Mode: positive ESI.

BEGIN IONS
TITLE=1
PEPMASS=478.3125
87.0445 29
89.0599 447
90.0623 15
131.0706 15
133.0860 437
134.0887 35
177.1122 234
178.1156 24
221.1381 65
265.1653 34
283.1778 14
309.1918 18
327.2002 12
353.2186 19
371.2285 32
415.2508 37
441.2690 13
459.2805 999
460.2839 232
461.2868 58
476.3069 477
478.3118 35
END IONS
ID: Fragments with one fitting formula: 133.0860 C6H13O3+, 89.0599 C4H9O2+. Often a marker: 133.0860 (polyethylene glycol unit), 89.0599 (polyethylene glycol unit); isomers are possible. RT 2.9 min.

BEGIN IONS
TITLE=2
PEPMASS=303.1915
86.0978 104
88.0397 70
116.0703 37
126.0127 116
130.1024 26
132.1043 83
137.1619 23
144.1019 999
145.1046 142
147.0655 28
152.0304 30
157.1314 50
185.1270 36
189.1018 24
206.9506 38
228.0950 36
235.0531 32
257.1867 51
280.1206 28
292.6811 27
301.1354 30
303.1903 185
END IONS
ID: C14H27N2O5+; most likely C14H26N2O5 as [M+H]+. No structure assigned. A better scan would help confirm this. Estimated probability 0.74. RT 2.7 min.
Assigned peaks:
303.1903 C14H27N2O5+ (precursor)
257.1867 C13H25N2O3+ (CH2O2 lost)
144.1019 C7H14NO2+ (C7H13NO3 lost)
88.0397 C3H6NO2+

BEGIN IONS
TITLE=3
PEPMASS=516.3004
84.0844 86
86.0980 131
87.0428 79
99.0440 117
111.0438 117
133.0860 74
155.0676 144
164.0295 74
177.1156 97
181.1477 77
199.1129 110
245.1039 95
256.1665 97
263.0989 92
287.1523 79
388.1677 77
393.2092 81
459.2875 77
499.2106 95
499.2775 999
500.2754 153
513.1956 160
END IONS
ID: Best ion formula, uncertain: C22H46NO12+. A better scan would help confirm this. RT 2.9 min.

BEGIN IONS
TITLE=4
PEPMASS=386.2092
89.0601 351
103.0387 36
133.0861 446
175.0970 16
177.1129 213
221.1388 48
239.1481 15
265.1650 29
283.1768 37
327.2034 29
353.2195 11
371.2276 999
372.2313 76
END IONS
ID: Fragments with one fitting formula: 133.0861 C6H13O3+, 89.0601 C4H9O2+. Often a marker: 133.0861 (polyethylene glycol unit), 89.0601 (polyethylene glycol unit); isomers are possible. RT 2.7 min.

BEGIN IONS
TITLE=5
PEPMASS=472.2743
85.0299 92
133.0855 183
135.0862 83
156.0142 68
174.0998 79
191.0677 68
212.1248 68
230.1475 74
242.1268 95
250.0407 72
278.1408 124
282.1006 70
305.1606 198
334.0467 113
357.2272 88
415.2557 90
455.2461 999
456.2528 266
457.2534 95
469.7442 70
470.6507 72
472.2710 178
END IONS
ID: Best ion formula, uncertain: C20H42NO11+. A better scan would help confirm this. Estimated probability 0.82. RT 2.8 min.
Assigned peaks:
472.2710 C20H42NO11+ (precursor)
455.2461 C20H39O11+ (NH3 lost)
357.2272 C19H33O6+ (CH9NO5 lost)
250.0407 C4H12NO11+
156.0142 C2H6NO7+
133.0855 C6H13O3+

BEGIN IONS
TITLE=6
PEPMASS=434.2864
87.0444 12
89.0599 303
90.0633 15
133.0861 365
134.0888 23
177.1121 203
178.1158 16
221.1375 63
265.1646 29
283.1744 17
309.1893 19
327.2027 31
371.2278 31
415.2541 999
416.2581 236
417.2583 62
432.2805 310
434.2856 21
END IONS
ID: Fragments with one fitting formula: 133.0861 C6H13O3+, 89.0599 C4H9O2+. Often a marker: 133.0861 (polyethylene glycol unit), 89.0599 (polyethylene glycol unit); isomers are possible. RT 2.8 min.

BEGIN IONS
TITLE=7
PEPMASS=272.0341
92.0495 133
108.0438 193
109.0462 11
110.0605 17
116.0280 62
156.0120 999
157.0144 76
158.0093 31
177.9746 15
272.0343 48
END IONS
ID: Fragments with one fitting formula: 92.0495 C6H6N+. Candidate ion formulas, none certain: C9H10N3O5S+ 0.49. RT 2.8 min.

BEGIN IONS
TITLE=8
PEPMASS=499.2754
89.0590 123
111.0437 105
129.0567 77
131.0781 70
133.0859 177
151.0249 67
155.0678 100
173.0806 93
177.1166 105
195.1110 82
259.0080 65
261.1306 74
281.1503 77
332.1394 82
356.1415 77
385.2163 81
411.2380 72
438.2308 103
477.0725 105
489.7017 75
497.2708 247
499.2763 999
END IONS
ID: Best ion formula, uncertain: C22H43O12+. A better scan would help confirm this. RT 2.8 min.

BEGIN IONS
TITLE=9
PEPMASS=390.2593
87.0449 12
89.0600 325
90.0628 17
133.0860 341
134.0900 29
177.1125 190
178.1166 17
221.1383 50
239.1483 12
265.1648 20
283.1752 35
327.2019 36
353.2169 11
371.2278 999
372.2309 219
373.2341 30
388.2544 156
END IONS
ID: Fragments with one fitting formula: 133.0860 C6H13O3+, 89.0600 C4H9O2+. Often a marker: 133.0860 (polyethylene glycol unit), 89.0600 (polyethylene glycol unit); isomers are possible. RT 2.7 min.

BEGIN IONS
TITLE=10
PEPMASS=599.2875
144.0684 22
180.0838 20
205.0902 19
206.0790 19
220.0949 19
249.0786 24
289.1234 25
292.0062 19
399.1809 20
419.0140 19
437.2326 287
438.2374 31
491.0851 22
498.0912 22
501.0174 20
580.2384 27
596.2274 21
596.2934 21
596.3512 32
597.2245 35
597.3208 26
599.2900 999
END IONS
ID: C24H48NaO15+; most likely C24H48O15 as [M+Na]+. No structure assigned. This ion alone may not settle the call. Estimated probability 0.75. RT 2.7 min.
Assigned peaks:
599.2900 C24H48NaO15+ (precursor)
437.2326 C18H38NaO10+ (C6H10O5 lost)

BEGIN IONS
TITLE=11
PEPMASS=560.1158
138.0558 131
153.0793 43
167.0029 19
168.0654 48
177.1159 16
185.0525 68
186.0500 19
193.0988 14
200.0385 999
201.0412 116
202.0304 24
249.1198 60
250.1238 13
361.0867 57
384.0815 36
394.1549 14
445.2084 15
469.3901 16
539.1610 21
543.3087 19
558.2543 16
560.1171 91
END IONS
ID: C22H24F2N3O10S+; most likely C22H23F2N3O10S as [M+H]+. No structure assigned. Estimated probability 0.72. RT 2.9 min.
Assigned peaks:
560.1171 C22H24F2N3O10S+ (precursor)
249.1198 C14H15F2N2+
138.0558 C4H9FNO3+
Chance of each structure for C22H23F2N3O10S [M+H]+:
COc1ccnc(CS(=O)c2nc3ccc(OC(F)F)cc3n2C2OC(C(=O)O)C(O)C(O)C2O)c1OC (in silico): 0.17
other: 0.83

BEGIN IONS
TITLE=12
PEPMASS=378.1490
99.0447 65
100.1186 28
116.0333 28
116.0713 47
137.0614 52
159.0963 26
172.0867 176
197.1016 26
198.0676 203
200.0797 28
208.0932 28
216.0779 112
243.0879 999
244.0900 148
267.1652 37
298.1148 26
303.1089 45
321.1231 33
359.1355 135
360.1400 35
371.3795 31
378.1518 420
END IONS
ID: [M+H]+ of C17H20N4O6; best candidate, uncertain: Riboflavin, Cc1cc2nc3c(=O)[nH]c(=O)nc-3n(CC(O)C(O)C(O)CO)c2cc1C. Class: Pteridines and derivatives. The selected precursor is its M+1 isotope peak. Estimated probability 0.64. RT 2.7 min.

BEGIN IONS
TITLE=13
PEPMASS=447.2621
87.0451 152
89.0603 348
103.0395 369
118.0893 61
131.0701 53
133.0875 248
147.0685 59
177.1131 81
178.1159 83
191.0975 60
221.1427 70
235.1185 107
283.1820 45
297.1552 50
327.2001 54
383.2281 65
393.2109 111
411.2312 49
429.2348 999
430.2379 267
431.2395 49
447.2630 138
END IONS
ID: Fragments with one fitting formula: 103.0395 C4H7O3+, 89.0603 C4H9O2+. Often a marker: 89.0603 (polyethylene glycol unit); isomers are possible. RT 2.8 min.

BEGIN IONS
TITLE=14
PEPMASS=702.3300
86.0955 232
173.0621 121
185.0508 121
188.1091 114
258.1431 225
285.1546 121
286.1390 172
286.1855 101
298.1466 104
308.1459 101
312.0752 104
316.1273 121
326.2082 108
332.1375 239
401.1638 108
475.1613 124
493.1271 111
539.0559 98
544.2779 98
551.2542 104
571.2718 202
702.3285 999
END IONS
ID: C29H48N7O13+; most likely C29H47N7O13 as [M+H]+. No structure assigned. A better scan would help confirm this. Estimated probability 0.72. RT 2.8 min.
Assigned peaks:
702.3285 C29H48N7O13+ (precursor)
551.2542 C22H39N4O12+ (C7H9N3O lost)
493.1271 C16H23N5O13+•
475.1613 C13H27N6O13+
332.1375 C20H18N3O2+
298.1466 C7H20N7O6+
286.1855 C12H24N5O3+
86.0955 C5H12N+

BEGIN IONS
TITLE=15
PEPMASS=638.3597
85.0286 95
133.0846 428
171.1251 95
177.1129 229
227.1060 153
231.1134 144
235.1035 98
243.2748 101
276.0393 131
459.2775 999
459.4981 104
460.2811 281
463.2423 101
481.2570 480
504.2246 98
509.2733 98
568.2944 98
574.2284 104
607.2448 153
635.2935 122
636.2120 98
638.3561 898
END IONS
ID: C26H56NO16+; most likely C26H52O16 as [M+NH4]+. No structure assigned. A better scan would help confirm this. Estimated probability 0.90. RT 2.8 min.
Assigned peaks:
638.3561 C26H56NO16+ (precursor)
568.2944 C25H46NO13+ (CH10O3 lost)
459.2775 C20H43O11+ (C6H13NO5 lost)
227.1060 C15H15O2+
177.1129 C8H17O4+
133.0846 C6H13O3+
85.0286 C4H5O2+
Chance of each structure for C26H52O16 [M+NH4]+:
OCCOCCOCCOCCOCCOCCOCCOCCOCCOCCOC1OC(CO)C(O)C(O)C1O (in silico): 0.19
other: 0.81

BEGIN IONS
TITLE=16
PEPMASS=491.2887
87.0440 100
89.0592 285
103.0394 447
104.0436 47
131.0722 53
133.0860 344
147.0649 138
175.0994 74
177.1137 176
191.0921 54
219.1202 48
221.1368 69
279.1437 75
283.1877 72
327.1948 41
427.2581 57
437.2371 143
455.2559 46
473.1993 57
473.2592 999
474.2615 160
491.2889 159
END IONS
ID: Best ion formula, uncertain: C28H44O5P+. This spectrum alone may not be enough to confirm it. RT 2.9 min.

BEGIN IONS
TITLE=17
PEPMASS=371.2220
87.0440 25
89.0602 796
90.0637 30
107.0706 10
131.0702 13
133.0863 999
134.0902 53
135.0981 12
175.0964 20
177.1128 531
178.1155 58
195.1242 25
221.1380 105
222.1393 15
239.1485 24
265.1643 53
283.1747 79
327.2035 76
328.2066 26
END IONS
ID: Fragments with one fitting formula: 133.0863 C6H13O3+, 89.0602 C4H9O2+. Often a marker: 133.0863 (polyethylene glycol unit), 89.0602 (polyethylene glycol unit); isomers are possible. RT 2.7 min.

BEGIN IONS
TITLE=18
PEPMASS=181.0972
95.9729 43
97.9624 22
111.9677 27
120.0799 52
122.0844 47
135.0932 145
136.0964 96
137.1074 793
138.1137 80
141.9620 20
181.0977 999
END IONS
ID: The ion is C9H13N2O2+. A better scan would help confirm this. Estimated probability 0.91. RT 2.8 min.
Assigned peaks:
181.0977 C9H13N2O2+ (precursor)
137.1074 C8H13N2+ (CO2 lost)
120.0799 C8H10N+ (CH3NO2 lost)

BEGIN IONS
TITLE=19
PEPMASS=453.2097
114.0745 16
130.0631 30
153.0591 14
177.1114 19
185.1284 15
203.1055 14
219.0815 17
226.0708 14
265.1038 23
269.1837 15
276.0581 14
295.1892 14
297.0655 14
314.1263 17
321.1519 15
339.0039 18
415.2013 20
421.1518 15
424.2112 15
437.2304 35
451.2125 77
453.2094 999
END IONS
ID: Best ion formula, uncertain: C24H31F2O6+. A better scan would help confirm this. RT 2.8 min.

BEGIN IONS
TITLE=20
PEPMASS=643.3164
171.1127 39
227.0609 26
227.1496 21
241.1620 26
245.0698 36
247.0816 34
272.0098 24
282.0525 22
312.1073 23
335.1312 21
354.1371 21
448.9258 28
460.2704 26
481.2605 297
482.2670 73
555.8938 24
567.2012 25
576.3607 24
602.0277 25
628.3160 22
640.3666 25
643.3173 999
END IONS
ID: Best ion formula, uncertain: C26H52NaO16+. A better scan would help confirm this. Estimated probability 0.64. RT 2.8 min.
Assigned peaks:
643.3173 C26H52NaO16+ (precursor)
481.2605 C20H42NaO11+ (C6H10O5 lost)
247.0816 C10H15O7+

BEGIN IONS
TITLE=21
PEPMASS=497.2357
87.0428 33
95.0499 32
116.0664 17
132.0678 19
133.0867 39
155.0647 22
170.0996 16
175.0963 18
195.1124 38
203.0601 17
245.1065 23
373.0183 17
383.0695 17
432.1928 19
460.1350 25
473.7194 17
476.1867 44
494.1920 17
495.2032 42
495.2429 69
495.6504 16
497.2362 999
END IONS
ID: Fragments with one fitting formula: 95.0499 C6H7O+, 87.0428 C4H7O2+. RT 2.9 min.

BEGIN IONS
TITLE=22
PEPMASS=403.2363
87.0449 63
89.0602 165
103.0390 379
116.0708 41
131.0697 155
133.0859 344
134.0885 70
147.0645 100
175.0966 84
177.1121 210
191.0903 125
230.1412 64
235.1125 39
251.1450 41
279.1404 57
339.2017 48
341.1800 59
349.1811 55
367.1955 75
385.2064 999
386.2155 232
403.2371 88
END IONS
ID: Likely magnesium adduct ion: MgC14H36N4O6Na+. Estimated probability 0.73. RT 2.7 min.

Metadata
Organism or sample type: Homo sapiens
Acquired on: maXis
Preparation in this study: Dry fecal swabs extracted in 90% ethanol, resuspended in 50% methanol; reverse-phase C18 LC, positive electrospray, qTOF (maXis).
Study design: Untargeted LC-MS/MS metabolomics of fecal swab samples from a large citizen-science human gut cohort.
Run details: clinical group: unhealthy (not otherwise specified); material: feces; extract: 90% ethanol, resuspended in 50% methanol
Dataset: AmericanGut3K dataset
Repository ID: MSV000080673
